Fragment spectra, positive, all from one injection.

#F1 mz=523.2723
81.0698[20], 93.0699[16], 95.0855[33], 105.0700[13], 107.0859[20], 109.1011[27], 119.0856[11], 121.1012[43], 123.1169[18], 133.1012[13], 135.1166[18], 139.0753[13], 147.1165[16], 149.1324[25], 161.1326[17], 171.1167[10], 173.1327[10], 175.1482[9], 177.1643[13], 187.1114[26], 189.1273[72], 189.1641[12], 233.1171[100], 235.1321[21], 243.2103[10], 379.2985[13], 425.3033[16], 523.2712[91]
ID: Low-mass fragments fit 149.1324 C11H17+, 121.1012 C9H13+, 109.1011 C8H13+, 107.0859 C8H11+, 95.0855 C7H11+. Tentative formulas, best first: C28H43O7S+ 0.84. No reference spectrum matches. Elutes at 4.9 min.

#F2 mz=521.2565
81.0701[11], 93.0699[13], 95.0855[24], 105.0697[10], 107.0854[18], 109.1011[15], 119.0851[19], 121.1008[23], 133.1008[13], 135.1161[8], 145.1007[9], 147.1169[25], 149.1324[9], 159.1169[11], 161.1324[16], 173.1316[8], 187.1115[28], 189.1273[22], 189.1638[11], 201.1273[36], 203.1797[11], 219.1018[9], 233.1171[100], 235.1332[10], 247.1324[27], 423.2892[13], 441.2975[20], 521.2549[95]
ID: Tentative formulas, best first: C28H41O7S+ 0.84; C28H43O5P2+ 0.10. Assuming C28H41O7S+: fragments: 233.1171 C14H17O3+, 201.1273 C14H17O+. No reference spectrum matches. Elutes at 5.0 min.

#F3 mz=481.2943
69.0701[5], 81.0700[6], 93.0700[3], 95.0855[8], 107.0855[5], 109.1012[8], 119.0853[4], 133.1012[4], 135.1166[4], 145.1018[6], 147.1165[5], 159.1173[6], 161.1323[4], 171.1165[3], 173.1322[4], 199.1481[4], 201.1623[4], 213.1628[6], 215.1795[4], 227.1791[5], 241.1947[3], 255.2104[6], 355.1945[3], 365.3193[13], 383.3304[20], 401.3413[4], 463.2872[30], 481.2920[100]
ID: Best ion formula, uncertain: C28H42NaO5+. This ion alone may not settle the call. Elutes at 5.2 min.

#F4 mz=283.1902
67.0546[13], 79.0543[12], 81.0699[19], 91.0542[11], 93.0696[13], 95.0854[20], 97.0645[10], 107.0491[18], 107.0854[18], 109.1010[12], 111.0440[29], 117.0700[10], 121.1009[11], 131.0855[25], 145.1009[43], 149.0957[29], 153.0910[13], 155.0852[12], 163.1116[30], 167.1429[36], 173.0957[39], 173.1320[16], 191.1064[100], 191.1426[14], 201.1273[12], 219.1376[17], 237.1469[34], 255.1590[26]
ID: Precursor loses C2H4 to 255.1590. Peaks explained: 167.1429 C11H19O+, 163.1116 C11H15O+, 145.1009 C11H13+, 111.0440 C6H7O2+. Likely formula C16H26O4 ([M+H]+, ion C16H27O4+). Elutes at 5.2 min.

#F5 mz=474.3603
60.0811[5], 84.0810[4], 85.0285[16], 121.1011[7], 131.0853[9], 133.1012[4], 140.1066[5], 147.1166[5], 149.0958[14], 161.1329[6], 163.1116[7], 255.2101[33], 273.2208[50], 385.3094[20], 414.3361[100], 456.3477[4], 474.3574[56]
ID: Low-mass fragments fit 163.1116 C11H15O+, 149.0958 C10H13O+, 131.0853 C10H11+, 121.1011 C9H13+, 85.0285 C4H5O2+. Formula: undetermined. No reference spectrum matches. Elutes at 5.3 min.

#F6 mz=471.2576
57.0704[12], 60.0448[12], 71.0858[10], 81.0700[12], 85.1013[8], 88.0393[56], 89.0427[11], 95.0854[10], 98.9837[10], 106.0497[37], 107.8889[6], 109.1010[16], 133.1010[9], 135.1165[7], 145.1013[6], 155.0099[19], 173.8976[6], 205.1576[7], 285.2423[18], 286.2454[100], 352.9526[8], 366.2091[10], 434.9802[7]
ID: Low-mass fragments fit 109.1010 C8H13+, 106.0497 C3H8NO3+, 88.0393 C3H6NO2+, 60.0448 C2H6NO+, 57.0704 C4H9+. Formula: undetermined. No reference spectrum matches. Elutes at 5.5 min.

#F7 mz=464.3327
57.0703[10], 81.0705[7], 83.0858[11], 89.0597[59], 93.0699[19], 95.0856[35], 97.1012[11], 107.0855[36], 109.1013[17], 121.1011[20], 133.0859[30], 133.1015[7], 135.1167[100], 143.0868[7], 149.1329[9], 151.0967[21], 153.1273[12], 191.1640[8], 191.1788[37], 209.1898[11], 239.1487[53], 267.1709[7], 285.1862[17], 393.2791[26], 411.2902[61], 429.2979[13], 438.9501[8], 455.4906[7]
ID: Low-mass fragments fit 135.1167 C10H15+, 133.0859 C6H13O3+, 107.0855 C8H11+, 95.0856 C7H11+, 89.0597 C4H9O2+. Formula: undetermined. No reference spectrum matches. Elutes at 5.6 min.

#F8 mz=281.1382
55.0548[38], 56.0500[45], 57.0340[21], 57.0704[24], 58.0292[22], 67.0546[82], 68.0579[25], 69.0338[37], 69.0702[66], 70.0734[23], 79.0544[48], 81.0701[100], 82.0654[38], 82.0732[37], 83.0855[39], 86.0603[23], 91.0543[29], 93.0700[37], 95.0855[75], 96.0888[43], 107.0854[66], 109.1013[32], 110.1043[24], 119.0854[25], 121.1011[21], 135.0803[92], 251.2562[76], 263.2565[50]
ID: Precursor loses C6H10O4 to 135.0803, C6H10O5 to 119.0854. Low-mass fragments fit 135.0803 C9H11O+, 107.0854 C8H11+, 95.0855 C7H11+, 81.0701 C6H9+, 67.0546 C5H7+. Formula: undetermined. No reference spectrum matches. Elutes at 5.6 min.

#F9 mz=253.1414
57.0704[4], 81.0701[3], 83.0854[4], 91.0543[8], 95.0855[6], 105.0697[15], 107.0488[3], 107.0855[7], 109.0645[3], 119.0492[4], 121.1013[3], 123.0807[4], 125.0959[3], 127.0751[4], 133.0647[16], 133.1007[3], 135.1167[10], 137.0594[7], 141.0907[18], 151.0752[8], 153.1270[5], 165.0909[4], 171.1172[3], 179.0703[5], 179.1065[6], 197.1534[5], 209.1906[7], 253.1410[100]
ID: Best ion formula, uncertain: C12H22NaO4+. This scan alone may not settle the call. Elutes at 5.6 min.
Chance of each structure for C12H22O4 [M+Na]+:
Dodecanedioic acid, O=C(O)CCCCCCCCCCC(=O)O, p=0.21
other, p=0.79

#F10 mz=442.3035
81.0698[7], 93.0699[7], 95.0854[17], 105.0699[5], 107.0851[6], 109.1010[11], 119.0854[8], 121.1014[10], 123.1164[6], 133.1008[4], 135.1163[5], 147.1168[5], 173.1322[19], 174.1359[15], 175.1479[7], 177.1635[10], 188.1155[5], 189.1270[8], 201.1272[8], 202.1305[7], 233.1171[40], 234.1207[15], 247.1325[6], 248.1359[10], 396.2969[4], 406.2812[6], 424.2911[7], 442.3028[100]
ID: Precursor loses 2 H2O to 406.2812, CH2O2 to 396.2969. The ion is C28H41O4+. What was isolated is the M+1 isotope of that ion. Elutes at 5.6 min.

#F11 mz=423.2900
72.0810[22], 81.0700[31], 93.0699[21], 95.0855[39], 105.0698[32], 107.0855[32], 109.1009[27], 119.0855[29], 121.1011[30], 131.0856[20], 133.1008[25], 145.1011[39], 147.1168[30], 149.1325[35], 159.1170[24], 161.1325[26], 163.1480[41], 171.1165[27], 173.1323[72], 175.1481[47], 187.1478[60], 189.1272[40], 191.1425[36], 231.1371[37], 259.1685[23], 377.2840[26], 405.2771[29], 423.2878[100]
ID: Precursor loses CH2O2 to 377.2840. Low-mass fragments fit 173.1323 C13H17+, 163.1480 C12H19+, 149.1325 C11H17+, 145.1011 C11H13+, 95.0855 C7H11+. Formula: undetermined. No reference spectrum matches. Elutes at 5.7 min.

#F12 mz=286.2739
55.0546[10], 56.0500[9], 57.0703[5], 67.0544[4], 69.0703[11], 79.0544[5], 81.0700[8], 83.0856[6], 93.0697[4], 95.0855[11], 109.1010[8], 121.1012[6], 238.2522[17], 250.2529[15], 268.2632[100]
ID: Precursor loses H2O to 268.2632, 2 H2O to 250.2529. Fragments: 268.2632 C17H34NO+, 250.2529 C17H32N+, 238.2522 C16H32N+. Likely formula C17H35NO2 ([M+H]+, ion C17H36NO2+). Elutes at 5.7 min.

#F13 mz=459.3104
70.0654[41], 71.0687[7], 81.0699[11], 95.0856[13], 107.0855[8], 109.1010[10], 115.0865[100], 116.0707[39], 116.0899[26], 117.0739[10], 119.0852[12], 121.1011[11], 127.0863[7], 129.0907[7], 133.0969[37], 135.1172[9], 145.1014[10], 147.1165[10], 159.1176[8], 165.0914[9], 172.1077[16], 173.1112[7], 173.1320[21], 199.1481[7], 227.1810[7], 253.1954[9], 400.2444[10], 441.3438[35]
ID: Low-mass fragments fit 173.1320 C13H17+, 133.0969 C5H13N2O2+, 116.0707 C5H10NO2+, 115.0865 C5H11N2O+, 70.0654 C4H8N+. Formula: undetermined. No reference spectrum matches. Elutes at 5.7 min.

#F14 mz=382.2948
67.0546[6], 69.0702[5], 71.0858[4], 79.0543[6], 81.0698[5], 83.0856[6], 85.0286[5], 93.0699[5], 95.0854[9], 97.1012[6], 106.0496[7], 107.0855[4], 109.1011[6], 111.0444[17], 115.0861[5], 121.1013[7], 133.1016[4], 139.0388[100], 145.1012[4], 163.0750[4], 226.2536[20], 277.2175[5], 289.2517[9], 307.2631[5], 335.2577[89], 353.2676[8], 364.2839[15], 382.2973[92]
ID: Precursor loses H2O to 364.2839. Low-mass fragments fit 139.0388 C7H7O3+, 121.1013 C9H13+, 111.0444 C6H7O2+, 106.0496 C3H8NO3+, 95.0854 C7H11+. Formula: undetermined. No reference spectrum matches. Elutes at 5.7 min.

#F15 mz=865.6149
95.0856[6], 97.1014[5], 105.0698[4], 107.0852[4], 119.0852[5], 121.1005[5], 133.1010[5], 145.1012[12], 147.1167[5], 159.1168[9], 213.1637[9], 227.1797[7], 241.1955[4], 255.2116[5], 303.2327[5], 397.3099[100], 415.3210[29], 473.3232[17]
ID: Low-mass fragments fit 159.1168 C12H15+, 145.1012 C11H13+, 133.1010 C10H13+, 97.1014 C7H13+, 95.0856 C7H11+. Formula: undetermined. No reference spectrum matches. Elutes at 5.8 min.

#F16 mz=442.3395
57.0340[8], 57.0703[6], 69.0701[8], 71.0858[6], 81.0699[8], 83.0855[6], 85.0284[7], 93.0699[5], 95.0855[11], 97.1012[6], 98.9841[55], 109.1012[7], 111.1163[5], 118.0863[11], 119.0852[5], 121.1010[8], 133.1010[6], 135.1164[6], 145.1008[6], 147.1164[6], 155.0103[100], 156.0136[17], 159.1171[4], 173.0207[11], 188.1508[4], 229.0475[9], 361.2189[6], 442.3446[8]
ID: Best ion formula, uncertain: C29H45O3+. What was isolated is the M+1 isotope of that ion. Elutes at 5.9 min.

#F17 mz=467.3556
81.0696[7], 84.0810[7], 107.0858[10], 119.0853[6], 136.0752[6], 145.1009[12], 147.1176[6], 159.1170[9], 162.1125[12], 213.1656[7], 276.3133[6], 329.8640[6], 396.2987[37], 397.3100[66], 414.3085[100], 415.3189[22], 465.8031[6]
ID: Best ion formula, uncertain: C27H48NO5+. What was isolated is the M+1 isotope of that ion. Elutes at 5.9 min.

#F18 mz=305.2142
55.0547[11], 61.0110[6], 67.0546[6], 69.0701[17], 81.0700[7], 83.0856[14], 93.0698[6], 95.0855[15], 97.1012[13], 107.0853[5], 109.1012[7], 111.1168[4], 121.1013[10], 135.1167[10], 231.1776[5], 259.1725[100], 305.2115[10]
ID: Precursor loses C2H6O to 259.1725. Fragment formulas: 259.1725 C14H27O2S+, 97.1012 C7H13+, 95.0855 C7H11+, 83.0856 C6H11+, 69.0701 C5H9+, 55.0547 C4H7+. Likely formula C16H32O3S ([M+H]+, ion C16H33O3S+). Elutes at 6.0 min.

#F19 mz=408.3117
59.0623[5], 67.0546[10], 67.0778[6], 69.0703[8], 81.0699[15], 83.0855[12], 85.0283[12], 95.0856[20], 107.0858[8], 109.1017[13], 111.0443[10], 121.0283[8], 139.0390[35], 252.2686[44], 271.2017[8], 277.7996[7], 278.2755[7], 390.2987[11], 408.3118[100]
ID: The ion is C24H42NO4+. This scan alone may not settle the call. Elutes at 6.0 min.

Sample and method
Source given for the study: environmental samples
MS platform: Q Exactive
This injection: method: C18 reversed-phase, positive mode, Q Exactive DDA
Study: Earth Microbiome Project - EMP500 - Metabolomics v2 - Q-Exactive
